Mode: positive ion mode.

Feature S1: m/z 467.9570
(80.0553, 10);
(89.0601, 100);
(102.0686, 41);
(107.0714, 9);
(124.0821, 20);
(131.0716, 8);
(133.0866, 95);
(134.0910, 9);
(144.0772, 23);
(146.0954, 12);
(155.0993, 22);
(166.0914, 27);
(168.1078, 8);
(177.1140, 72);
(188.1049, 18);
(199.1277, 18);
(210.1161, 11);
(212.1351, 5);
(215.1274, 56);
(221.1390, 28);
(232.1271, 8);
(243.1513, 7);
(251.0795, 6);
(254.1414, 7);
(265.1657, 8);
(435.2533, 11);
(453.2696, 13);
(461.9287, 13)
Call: Small ions: 146.0954 C10H12N+, 89.0601 C4H9O2+. Commonly read as 89.0601 (polyethylene glycol unit), though other structures fit. RT 3.7 min.

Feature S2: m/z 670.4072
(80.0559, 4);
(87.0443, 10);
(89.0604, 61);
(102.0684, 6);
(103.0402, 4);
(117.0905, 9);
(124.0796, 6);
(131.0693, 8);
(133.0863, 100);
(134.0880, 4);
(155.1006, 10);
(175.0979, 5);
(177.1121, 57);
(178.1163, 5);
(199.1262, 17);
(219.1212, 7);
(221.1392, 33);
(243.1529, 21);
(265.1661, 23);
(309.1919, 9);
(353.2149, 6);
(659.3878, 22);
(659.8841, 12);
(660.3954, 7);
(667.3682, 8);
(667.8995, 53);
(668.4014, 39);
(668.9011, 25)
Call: Small ions: 89.0604 C4H9O2+, 87.0443 C4H7O2+. Commonly read as 89.0604 (polyethylene glycol unit), though other structures fit. RT 3.7 min.

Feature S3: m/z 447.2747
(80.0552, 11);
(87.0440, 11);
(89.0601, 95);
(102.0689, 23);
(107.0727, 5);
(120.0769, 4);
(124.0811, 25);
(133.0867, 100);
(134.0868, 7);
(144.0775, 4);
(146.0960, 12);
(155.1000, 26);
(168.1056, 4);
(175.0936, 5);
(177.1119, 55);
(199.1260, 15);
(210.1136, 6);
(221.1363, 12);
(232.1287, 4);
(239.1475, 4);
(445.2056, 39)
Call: Best ion formula, uncertain: C26H39O6+. A better scan would help confirm this. RT 3.7 min.

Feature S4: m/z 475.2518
(80.0550, 8);
(87.0447, 10) = C4H7O2+;
(89.0599, 41) = C4H9O2+;
(102.0672, 14);
(111.0743, 5);
(124.0822, 16);
(131.0696, 4) = C6H11O3+;
(133.0865, 61);
(134.0891, 4);
(144.0805, 4);
(146.0930, 11);
(155.0995, 21);
(164.1044, 3);
(166.0900, 11);
(168.1100, 3);
(175.0946, 4);
(177.1123, 35);
(178.1176, 4);
(188.1040, 5);
(199.1246, 11);
(221.1366, 11) = C10H21O5+;
(222.1426, 3);
(232.1311, 4);
(254.1480, 3);
(265.1605, 4);
(475.2524, 100) = C21H40NaO10+ precursor
Call: Likely formula C21H40O10 ([M+Na]+, ion C21H40NaO10+). This ion alone may not settle the call. Confidence 0.77. RT 3.7 min.

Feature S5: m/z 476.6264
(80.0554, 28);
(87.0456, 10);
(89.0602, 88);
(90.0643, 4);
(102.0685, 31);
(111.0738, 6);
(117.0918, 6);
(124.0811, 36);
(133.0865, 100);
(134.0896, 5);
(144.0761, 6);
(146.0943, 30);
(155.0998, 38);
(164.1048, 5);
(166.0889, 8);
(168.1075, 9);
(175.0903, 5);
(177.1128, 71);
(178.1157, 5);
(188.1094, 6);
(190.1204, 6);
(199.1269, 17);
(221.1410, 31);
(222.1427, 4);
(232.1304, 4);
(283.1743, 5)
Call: Small ions: 144.0761 C5H10N3O2+, 117.0918 C6H13O2+, 89.0602 C4H9O2+. Commonly read as 89.0602 (polyethylene glycol unit), though other structures fit. RT 3.7 min.

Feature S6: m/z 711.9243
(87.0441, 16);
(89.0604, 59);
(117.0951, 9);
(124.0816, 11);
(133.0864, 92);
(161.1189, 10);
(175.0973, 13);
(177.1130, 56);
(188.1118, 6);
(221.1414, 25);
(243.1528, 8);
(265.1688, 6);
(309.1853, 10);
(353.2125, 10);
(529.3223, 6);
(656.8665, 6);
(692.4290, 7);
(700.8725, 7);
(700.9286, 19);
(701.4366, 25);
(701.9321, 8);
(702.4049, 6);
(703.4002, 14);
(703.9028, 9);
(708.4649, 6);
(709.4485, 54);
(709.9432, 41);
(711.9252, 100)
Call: Small ions: 89.0604 C4H9O2+, 87.0441 C4H7O2+. Commonly read as 89.0604 (polyethylene glycol unit), though other structures fit. RT 3.7 min.

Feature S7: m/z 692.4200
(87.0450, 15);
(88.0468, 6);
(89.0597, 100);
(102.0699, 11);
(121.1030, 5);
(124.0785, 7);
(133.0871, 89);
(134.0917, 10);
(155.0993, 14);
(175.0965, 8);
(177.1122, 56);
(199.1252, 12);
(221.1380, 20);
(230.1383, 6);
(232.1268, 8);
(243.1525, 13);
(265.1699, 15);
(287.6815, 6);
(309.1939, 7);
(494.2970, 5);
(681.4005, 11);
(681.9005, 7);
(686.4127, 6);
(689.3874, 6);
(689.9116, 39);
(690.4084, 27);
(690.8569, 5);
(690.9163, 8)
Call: Best ion formula, uncertain: C34H62NO13+. A better scan would help confirm this. RT 3.7 min.

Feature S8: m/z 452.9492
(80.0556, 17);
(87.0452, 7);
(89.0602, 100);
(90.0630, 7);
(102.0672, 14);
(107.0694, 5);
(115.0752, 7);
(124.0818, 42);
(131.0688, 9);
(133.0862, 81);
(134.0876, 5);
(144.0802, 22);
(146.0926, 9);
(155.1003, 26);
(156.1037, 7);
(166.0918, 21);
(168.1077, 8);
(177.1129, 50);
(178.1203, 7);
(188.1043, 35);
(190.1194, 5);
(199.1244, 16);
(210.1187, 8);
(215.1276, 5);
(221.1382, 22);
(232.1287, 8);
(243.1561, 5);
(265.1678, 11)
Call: Formula candidates: C12H17BrCl2KN4O3+ 0.31. Small ions: 144.0802 C10H10N+, 107.0694 C4H11O3+, 89.0602 C4H9O2+. Commonly read as 89.0602 (polyethylene glycol unit), though other structures fit. RT 3.7 min.

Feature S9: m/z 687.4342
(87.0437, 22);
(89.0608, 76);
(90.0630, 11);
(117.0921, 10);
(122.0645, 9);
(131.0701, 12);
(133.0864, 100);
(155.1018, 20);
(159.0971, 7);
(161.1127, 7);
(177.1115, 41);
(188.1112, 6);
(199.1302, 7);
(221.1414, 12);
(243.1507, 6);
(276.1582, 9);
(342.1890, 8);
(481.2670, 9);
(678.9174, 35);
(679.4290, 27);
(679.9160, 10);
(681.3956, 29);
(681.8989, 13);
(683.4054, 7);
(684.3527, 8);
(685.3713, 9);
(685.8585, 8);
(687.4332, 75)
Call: Small ions: 87.0437 C4H7O2+. RT 3.7 min.

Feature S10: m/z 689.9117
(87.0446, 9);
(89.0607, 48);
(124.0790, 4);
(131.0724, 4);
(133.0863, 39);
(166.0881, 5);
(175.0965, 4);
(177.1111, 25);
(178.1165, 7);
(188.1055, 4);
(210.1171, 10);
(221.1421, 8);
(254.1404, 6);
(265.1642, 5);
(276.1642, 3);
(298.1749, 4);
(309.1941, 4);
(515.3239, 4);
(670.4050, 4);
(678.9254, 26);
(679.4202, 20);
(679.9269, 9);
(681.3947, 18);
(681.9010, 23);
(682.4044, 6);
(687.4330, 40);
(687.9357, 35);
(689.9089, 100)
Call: Small ions: 87.0446 C4H7O2+. RT 3.7 min.

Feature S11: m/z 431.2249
(80.0550, 10);
(87.0442, 4) = C4H7O2+;
(89.0605, 28) = C4H9O2+;
(97.9839, 1);
(102.0673, 5);
(111.0756, 3);
(124.0805, 11);
(131.0691, 3) = C6H11O3+;
(133.0857, 24);
(134.0893, 3);
(142.0882, 1);
(146.0925, 5);
(151.0644, 2);
(155.1005, 5);
(166.0898, 4);
(168.1065, 8);
(174.0757, 3);
(177.1124, 9);
(178.1162, 2);
(199.1264, 4);
(221.1380, 5) = C10H21O5+;
(243.1552, 2) = C11H24NaO4+;
(254.1135, 1);
(282.6940, 1);
(289.1576, 1);
(307.1788, 1);
(429.0418, 2);
(431.2247, 100) = C19H36NaO9+ precursor
Call: Likely formula C19H36O9 ([M+Na]+, ion C19H36NaO9+). This ion alone may not settle the call. Confidence 0.87. RT 3.7 min.

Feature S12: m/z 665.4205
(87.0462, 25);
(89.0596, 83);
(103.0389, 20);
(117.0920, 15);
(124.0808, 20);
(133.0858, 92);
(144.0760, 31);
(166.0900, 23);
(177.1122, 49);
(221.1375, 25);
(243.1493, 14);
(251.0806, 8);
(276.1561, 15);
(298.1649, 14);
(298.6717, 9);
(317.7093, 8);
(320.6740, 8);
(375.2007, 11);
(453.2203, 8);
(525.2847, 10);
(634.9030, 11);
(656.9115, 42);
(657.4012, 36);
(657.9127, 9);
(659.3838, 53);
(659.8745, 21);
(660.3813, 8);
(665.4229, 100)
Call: Best ion formula, uncertain: C32H66KO11+. A better scan would help confirm this. RT 3.7 min.

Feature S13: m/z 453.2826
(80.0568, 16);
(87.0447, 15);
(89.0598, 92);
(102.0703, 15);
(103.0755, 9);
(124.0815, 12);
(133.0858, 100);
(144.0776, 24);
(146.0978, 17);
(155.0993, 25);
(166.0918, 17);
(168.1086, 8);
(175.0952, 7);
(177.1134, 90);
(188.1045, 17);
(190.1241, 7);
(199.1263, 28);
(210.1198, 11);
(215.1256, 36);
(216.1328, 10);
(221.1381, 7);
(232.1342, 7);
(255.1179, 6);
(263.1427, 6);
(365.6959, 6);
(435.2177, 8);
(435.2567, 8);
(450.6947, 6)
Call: Small ions: 103.0755 C5H11O2+, 89.0598 C4H9O2+, 87.0447 C4H7O2+. Commonly read as 89.0598 (polyethylene glycol unit), though other structures fit. RT 3.7 min.

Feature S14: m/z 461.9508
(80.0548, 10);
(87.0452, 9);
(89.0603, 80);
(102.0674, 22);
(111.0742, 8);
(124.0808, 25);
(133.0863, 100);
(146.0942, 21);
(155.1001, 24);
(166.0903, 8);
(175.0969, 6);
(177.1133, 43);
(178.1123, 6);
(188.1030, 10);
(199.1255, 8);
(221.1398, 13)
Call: Small ions: 89.0603 C4H9O2+. Commonly read as 89.0603 (polyethylene glycol unit), though other structures fit. RT 3.7 min.

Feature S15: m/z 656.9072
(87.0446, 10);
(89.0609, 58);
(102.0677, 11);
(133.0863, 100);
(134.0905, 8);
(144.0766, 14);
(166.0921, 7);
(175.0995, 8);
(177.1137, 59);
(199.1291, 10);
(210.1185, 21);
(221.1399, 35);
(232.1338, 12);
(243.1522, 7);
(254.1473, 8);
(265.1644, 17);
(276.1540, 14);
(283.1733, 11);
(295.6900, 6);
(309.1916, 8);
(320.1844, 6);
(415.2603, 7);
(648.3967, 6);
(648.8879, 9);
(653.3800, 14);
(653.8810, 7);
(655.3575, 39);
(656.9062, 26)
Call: Small ions: 87.0446 C4H7O2+. RT 3.6 min.

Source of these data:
Sample origin: Homo sapiens
Instrument: maXis
Study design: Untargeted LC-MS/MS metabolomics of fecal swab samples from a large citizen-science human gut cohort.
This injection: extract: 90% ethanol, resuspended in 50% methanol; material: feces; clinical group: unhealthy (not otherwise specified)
Project: AmericanGut3K dataset
Keywords: Fecal
